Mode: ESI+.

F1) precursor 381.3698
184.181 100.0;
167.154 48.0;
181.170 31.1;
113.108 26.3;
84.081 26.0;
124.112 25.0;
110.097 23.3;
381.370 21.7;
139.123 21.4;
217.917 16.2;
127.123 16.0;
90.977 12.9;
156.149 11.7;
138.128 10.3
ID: [M+H]+ of C21H44N6; best candidate, uncertain: NCCCC1CNC2CCCCC2NCCNC2CCCCC2NCCN1. Retention time: 0.9 min.
Possible structures for C21H44N6 [M+H]+ (probability): NCCCC1CNC2CCCCC2NCCNC2CCCCC2NCCN1, p=0.63; something else, p=0.37
Peaks: 381.370 = C21H45N6+ precursor; 184.181 = C10H22N3+; 181.170 = C11H21N2+; 167.154 = C10H19N2+; 156.149 = C8H18N3+; 139.123 = C8H15N2+; 138.128 = C9H16N+; 127.123 = C7H15N2+; 124.112 = C8H14N+; 113.108 = C6H13N2+; 110.097 = C7H12N+; 84.081 = C5H10N+

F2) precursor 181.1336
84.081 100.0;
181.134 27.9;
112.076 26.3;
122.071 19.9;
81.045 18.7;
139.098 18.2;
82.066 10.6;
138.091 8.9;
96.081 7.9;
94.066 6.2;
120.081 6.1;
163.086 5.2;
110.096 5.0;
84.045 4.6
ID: C10H17N2O+; most likely C10H16N2O as [M+H]+. No structure assigned. Retention time: 0.9 min.
Peaks: 181.134 = C10H17N2O+ precursor; 138.091 = C8H12NO+ loss of C2H5N; 120.081 = C8H10N+ loss of C2H7NO; 112.076 = C6H10NO+ loss of C4H7N; 110.096 = C7H12N+ loss of C3H5NO; 96.081 = C6H10N+ loss of C4H7NO; 94.066 = C6H8N+ loss of C4H9NO; 84.081 = C5H10N+ loss of C5H7NO; 84.045 = C4H6NO+ loss of C6H11N; 82.066 = C5H8N+ loss of C5H9NO; 81.045 = C4H5N2+

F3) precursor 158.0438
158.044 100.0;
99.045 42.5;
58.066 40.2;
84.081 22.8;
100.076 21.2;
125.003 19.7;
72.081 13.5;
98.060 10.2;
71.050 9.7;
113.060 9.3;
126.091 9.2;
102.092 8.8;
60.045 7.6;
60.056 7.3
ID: Tentative composition C5H5N5Na+. Possibly formed in the source. Retention time: 0.9 min.

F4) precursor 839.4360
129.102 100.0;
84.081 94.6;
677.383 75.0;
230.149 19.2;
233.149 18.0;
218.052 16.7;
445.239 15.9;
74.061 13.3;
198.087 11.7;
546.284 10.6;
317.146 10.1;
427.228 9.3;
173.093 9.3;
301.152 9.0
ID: Small ions: 173.093 C7H13N2O3+, 129.102 C6H13N2O+, 84.081 C5H10N+, 74.061 C3H8NO+. Retention time: 1.2 min.

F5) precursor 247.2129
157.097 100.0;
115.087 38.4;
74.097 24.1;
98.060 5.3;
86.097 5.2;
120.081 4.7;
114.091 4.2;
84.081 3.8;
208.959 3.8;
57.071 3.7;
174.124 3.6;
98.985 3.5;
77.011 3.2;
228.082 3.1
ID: Small ions: 115.087 C5H11N2O+, 86.097 C5H12N+, 74.097 C4H12N+. Ranked ion formulas (unconfirmed): C11H27N4O2+ (score 0.31, explains 53%). Retention time: 1.2 min.

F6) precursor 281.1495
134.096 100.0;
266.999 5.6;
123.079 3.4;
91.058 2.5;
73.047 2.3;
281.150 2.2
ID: C14H21N2O4+; most likely C14H20N2O4 as [M+H]+. No structure assigned. Class: Carboxylic acids and derivatives. Retention time: 1.2 min.
Possible structures for C14H20N2O4 [M+H]+ (probability): CNC(Cc1ccccc1)C(=O)NC(C(=O)O)C(C)O, p=0.14; 2-[[4-(dimethylamino)phenyl]methylamino]pentanedioic acid, CN(C)c1ccc(CNC(CCC(=O)O)C(=O)O)cc1, p=0.07; something else, p=0.79
Peaks: 281.150 = C14H21N2O4+ precursor; 134.096 = C9H12N+

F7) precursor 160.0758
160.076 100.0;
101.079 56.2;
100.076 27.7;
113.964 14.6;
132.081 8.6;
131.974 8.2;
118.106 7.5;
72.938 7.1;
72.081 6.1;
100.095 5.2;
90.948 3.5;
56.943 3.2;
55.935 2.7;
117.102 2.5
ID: Tentative composition C10H10NO+. The call may need more than this one scan. Retention time: 1.2 min.

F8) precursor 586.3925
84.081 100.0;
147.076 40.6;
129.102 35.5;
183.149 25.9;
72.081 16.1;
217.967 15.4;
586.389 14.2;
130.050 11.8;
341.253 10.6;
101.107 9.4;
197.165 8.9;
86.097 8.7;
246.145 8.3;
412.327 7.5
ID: Small ions: 147.076 C5H11N2O3+, 130.050 C5H8NO3+, 129.102 C6H13N2O+, 101.107 C5H13N2+, 86.097 C5H12N+, 84.081 C5H10N+, 72.081 C4H10N+. Retention time: 1.3 min.

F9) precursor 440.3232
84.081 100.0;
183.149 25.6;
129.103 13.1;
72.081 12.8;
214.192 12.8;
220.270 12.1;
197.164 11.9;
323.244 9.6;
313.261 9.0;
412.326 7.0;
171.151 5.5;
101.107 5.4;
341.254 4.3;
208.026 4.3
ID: Small ions: 129.103 C6H13N2O+, 101.107 C5H13N2+, 84.081 C5H10N+, 72.081 C4H10N+. Ranked ion formulas (unconfirmed): C22H42N5O4+ (score 0.25, explains 59%). Retention time: 1.3 min.

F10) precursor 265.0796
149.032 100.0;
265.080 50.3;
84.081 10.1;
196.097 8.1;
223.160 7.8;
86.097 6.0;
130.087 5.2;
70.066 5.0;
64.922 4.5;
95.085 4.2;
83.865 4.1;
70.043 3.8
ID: Likely Thymidine, Cc1cn(C2CC(O)C(CO)O2)c(=O)[nH]c1=O or a close isomer (C10H14N2O5, [M+Na]+). Class: Pyrimidine nucleosides. Retention time: 1.4 min.
Possible structures for C10H14N2O5 [M+Na]+ (probability): Thymidine, Cc1cn(C2CC(O)C(CO)O2)c(=O)[nH]c1=O, p=0.47; Cc1cn(C2OCC(O)C2CO)c(=O)nc1O, p=0.04; something else, p=0.49
Peaks: 265.080 = C10H14N2NaO5+ precursor; 196.097 = C10H14NO3+ loss of NNaO2; 149.032 = C5H6N2NaO2+; 130.087 = C6H12NO2+; 95.085 = C7H11+; 86.097 = C5H12N+; 84.081 = C5H10N+; 70.066 = C4H8N+

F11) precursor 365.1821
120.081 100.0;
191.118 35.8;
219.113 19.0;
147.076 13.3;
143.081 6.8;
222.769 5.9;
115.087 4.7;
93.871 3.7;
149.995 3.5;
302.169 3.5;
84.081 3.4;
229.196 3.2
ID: Tentative composition C17H25N4O5+. Retention time: 1.5 min.
Possible structures for C17H24N4O5 [M+H]+ (probability): Phe-Ala-Gln, CC(NC(=O)C(N)Cc1ccccc1)C(=O)NC(CCC(N)=O)C(=O)O, p=0.29; Ala-Phe-Gln, CC(N)C(=O)NC(Cc1ccccc1)C(=O)NC(CCC(N)=O)C(=O)O, p=0.06; something else, p=0.65
Peaks: 219.113 = C12H15N2O2+; 191.118 = C11H15N2O+; 147.076 = C5H11N2O3+; 143.081 = C6H11N2O2+; 120.081 = C8H10N+; 115.087 = C5H11N2O+

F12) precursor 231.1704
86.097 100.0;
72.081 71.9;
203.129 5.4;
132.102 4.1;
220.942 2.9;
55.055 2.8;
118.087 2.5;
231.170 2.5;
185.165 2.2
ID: [M+H]+ of C11H22N2O3; a weak lead is ValylIsoleucine, CCC(C)C(NC(=O)C(N)C(C)C)C(=O)O or something close to it. Class: Carboxylic acids and derivatives. Retention time: 1.5 min.
Peaks: 231.170 = C11H23N2O3+ precursor; 132.102 = C6H14NO2+ loss of C5H9NO; 86.097 = C5H12N+; 72.081 = C4H10N+

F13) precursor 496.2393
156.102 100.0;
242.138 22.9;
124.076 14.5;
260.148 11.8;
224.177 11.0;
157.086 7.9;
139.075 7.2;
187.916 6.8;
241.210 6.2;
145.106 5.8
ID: Tentative composition C21H38NO12+. Class: Organooxygen compounds. Retention time: 1.6 min.
Peaks: 157.086 = C8H13O3+; 156.102 = C8H14NO2+; 139.075 = C8H11O2+; 124.076 = C7H10NO+

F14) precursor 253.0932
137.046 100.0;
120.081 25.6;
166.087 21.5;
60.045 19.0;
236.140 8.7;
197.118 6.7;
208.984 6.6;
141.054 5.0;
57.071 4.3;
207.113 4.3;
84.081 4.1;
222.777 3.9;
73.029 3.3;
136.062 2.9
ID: Tentative composition C10H13N4O4+. The call may need more than this one scan. Retention time: 1.6 min.
Peaks: 166.087 = C9H12NO2+ loss of CHN3O2; 141.054 = C7H9O3+; 137.046 = C5H5N4O+; 120.081 = C8H10N+; 84.081 = C5H10N+; 60.045 = C2H6NO+; 57.071 = C4H9+

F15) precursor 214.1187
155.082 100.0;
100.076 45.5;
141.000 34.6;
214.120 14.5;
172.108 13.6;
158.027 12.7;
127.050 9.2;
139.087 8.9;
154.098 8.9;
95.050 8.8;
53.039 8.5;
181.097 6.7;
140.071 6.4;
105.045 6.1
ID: C9H16N3O3+; most likely C9H15N3O3 as [M+H]+. No structure assigned. Retention time: 1.7 min.
Peaks: 214.120 = C9H16N3O3+ precursor; 172.108 = C7H14N3O2+ loss of C2H2O; 155.082 = C7H11N2O2+ loss of C2H5NO; 154.098 = C7H12N3O+ loss of C2H4O2; 140.071 = C7H10NO2+ loss of C2H6N2O; 139.087 = C7H11N2O+ loss of C2H5NO2; 127.050 = C5H7N2O2+ loss of C4H9NO; 105.045 = C6H5N2+; 100.076 = C5H10NO+; 95.050 = C6H7O+; 53.039 = C4H5+

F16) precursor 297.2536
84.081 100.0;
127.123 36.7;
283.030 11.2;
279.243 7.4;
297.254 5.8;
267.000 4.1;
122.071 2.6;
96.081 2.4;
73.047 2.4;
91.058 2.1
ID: C17H33N2O2+; most likely C17H32N2O2 as [M+H]+. No structure assigned. Retention time: 1.7 min.
Peaks: 297.254 = C17H33N2O2+ precursor; 279.243 = C17H31N2O+ loss of H2O; 127.123 = C7H15N2+; 84.081 = C5H10N+

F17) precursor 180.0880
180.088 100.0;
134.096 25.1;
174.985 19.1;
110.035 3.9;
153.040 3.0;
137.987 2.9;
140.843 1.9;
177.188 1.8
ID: Tentative composition C7H10N5O+. The call may need more than this one scan. Retention time: 1.7 min.

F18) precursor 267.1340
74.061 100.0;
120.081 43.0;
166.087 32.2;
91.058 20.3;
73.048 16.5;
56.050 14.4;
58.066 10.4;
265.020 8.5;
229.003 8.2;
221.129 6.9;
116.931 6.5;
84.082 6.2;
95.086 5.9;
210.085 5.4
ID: Likely H-Thr-Phe-OH, CC(O)C(N)C(=O)NC(Cc1ccccc1)C(=O)O or a close isomer (C13H18N2O4, [M+H]+). Class: Carboxylic acids and derivatives. Retention time: 1.8 min.
Possible structures for C13H18N2O4 [M+H]+ (probability): H-Thr-Phe-OH, CC(O)C(N)C(=O)NC(Cc1ccccc1)C(=O)O, p=0.89; something else, p=0.11
Peaks: 221.129 = C12H17N2O2+ loss of CH2O2; 166.087 = C9H12NO2+; 120.081 = C8H10N+; 95.086 = C7H11+; 84.082 = C5H10N+; 74.061 = C3H8NO+; 58.066 = C3H8N+; 56.050 = C3H6N+

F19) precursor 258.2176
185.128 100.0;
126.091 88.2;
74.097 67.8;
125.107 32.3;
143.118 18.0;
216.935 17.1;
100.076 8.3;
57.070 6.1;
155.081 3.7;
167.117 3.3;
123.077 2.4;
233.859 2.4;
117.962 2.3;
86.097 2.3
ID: Ranked ion formulas (unconfirmed): C13H28N3O2+ (score 0.73, explains 68%). If right, neutral C13H27N3O2, [M+H]+. Assuming C13H28N3O2+: fragment formulas: 185.128 C9H17N2O2+, 143.118 C7H15N2O+, 126.091 C7H12NO+, 125.107 C7H13N2+, 100.076 C5H10NO+, 74.097 C4H12N+, 57.070 C4H9+. Retention time: 1.8 min.

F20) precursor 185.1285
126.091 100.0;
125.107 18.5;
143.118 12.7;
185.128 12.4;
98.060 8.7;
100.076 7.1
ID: Likely N-[3-(2-oxopyrrolidin-1-yl)propyl]acetamide, CC(=O)NCCCN1CCCC1=O (C9H16N2O2, [M+H]+). Class: Pyrrolidines. Retention time: 1.9 min.
Possible structures for C9H16N2O2 [M+H]+ (probability): N-[3-(2-oxopyrrolidin-1-yl)propyl]acetamide, CC(=O)NCCCN1CCCC1=O, p=0.77; something else, p=0.23
Peaks: 185.128 = C9H17N2O2+ precursor; 143.118 = C7H15N2O+ loss of C2H2O; 126.091 = C7H12NO+ (*CCCN1CCCC1=O); 125.107 = C7H13N2+ loss of C2H4O2; 100.076 = C5H10NO+ loss of C4H7NO; 98.060 = C5H8NO+ loss of C4H9NO

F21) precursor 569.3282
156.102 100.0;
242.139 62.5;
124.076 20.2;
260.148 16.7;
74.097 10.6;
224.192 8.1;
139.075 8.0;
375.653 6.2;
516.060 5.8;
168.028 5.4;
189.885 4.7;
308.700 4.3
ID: Small ions: 124.076 C7H10NO+, 74.097 C4H12N+. Retention time: 1.9 min.

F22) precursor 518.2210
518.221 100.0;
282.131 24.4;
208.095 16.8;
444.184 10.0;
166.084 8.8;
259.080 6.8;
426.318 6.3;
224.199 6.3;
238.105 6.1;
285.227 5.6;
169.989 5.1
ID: Tentative composition C21H37NNaO12+. Class: Organooxygen compounds. This ion alone may not settle the call. Retention time: 2.0 min.
Peaks: 518.221 = C21H37NNaO12+ precursor; 444.184 = C18H31NNaO10+ loss of C3H6O2; 282.131 = C12H21NNaO5+; 259.080 = C9H16NaO7+; 238.105 = C10H17NNaO4+; 224.199 = C12H27NNaO+; 208.095 = C9H15NNaO3+; 166.084 = C7H13NNaO2+

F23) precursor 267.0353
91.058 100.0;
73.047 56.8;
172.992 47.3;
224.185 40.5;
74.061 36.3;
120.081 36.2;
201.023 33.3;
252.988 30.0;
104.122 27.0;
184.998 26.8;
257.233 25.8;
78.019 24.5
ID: Unassigned. Retention time: 2.0 min.

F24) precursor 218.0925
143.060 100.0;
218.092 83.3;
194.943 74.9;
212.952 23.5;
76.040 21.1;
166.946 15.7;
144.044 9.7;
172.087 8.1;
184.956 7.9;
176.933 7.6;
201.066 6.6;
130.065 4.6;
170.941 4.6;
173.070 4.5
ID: Neutral losses: C2H5NO2 to 143.060. Small ions: 172.087 C10H10N3+, 144.044 C9H6NO+, 143.060 C9H7N2+, 76.040 C2H6NO2+. Retention time: 2.2 min.

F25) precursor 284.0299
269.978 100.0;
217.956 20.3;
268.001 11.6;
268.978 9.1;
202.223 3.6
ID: Likely inorganic or metal-containing ion. Retention time: 2.5 min.

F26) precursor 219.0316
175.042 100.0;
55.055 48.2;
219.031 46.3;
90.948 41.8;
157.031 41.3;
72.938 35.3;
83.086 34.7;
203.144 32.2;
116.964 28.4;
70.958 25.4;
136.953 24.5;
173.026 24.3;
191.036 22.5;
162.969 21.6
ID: Likely iron adduct ion: FeC7H15O4+. Retention time: 2.7 min.

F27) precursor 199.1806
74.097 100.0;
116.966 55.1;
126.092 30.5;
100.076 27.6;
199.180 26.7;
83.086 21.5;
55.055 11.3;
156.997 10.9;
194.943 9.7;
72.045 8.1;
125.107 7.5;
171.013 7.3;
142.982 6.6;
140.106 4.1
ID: Tentative composition C11H23N2O+. Retention time: 2.8 min.
Possible structures for C11H22N2O [M+H]+ (probability): 3-cyclohexyl-1,1-diethylurea, CCN(CC)C(=O)NC1CCCCC1, p=0.15; something else, p=0.85
Peaks: 199.180 = C11H23N2O+ precursor; 126.092 = C7H12NO+ loss of C4H11N; 125.107 = C7H13N2+ loss of C4H10O; 100.076 = C5H10NO+ loss of C6H13N; 83.086 = C6H11+; 74.097 = C4H12N+; 72.045 = C3H6NO+; 55.055 = C4H7+

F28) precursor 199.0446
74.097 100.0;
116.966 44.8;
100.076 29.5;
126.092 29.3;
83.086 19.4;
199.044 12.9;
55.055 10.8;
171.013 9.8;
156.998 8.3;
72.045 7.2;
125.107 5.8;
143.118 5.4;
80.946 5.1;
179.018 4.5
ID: No annotation. Retention time: 2.8 min.

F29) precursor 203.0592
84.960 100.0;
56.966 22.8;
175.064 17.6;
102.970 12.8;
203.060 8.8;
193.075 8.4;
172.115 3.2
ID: Likely calcium adduct ion: CaC7H15O4+. Retention time: 2.8 min.

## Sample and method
Organism: Synechococcus elongatus PCC 7942
Acquired on: Q Exactive HF
Preparation in this study: Shaking flask cultures centrifuged; supernatant extracted by SPE, cell pellet extracted with 80% methanol; Q Exactive HF non-targeted LC-MS/MS.
Material: culture supernatant
Setting: shaking flask culture
Extract: solid phase extraction
Title: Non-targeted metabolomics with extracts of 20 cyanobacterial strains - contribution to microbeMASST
